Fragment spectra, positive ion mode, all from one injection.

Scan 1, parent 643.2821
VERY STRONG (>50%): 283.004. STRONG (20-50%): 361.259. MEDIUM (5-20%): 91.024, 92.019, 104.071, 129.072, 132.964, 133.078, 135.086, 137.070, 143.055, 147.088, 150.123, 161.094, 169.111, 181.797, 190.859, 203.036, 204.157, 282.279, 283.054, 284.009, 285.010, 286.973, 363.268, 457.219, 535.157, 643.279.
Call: Fragments with one fitting formula: 150.123 C5H16N3O2+, 104.071 C4H10NO2+. It comes off at 4.9 min.

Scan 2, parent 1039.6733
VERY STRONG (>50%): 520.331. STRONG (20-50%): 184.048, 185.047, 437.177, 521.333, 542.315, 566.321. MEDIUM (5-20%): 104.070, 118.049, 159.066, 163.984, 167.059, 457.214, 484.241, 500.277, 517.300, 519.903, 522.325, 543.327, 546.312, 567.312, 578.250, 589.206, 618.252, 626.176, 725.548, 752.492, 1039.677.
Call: Fragments with one fitting formula: 118.049 C4H8NO3+, 104.070 C4H10NO2+. It comes off at 5.1 min.

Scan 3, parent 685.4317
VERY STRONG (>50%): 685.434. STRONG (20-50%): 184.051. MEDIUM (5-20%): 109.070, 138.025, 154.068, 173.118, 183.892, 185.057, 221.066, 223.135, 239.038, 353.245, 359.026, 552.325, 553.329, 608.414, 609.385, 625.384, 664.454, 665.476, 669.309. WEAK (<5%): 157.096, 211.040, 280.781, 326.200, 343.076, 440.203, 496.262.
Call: Ion formula probably C42H63NaO4P+. Another ion of the same compound would help confirm this. It comes off at 6.5 min.

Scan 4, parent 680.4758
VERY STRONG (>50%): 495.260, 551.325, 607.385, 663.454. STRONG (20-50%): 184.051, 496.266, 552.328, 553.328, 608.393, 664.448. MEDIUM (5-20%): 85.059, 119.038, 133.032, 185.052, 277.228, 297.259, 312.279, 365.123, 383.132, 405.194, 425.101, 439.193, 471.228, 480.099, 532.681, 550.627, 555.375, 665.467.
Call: Ion formula probably C42H67NO4P+. A better scan would help confirm this. It comes off at 6.5 min.

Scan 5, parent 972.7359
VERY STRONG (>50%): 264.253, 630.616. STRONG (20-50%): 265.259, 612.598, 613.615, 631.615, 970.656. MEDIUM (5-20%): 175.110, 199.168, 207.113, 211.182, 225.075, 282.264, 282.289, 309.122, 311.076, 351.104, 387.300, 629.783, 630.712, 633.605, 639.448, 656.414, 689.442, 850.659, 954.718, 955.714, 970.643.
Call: Likely the lipid Hex2Cer 42:2;O2 (C54H101NO13, [M+H]+). It comes off at 7.1 min.

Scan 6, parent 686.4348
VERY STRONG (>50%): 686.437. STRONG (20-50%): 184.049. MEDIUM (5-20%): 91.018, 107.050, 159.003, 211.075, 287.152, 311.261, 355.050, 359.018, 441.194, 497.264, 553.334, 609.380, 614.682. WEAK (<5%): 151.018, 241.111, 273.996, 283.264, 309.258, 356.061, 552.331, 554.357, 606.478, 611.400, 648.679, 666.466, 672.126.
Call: Neutral losses: C2H5NO2 to 611.400, SO3 to 606.478. It comes off at 7.3 min.

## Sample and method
Source: Homo sapiens
Mass spectrometer: maXis
Method: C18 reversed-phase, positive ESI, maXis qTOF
Material: sputum
Project: Cross Sectional CF Sputum Samples
Keywords: cystic fibrosis, sputum
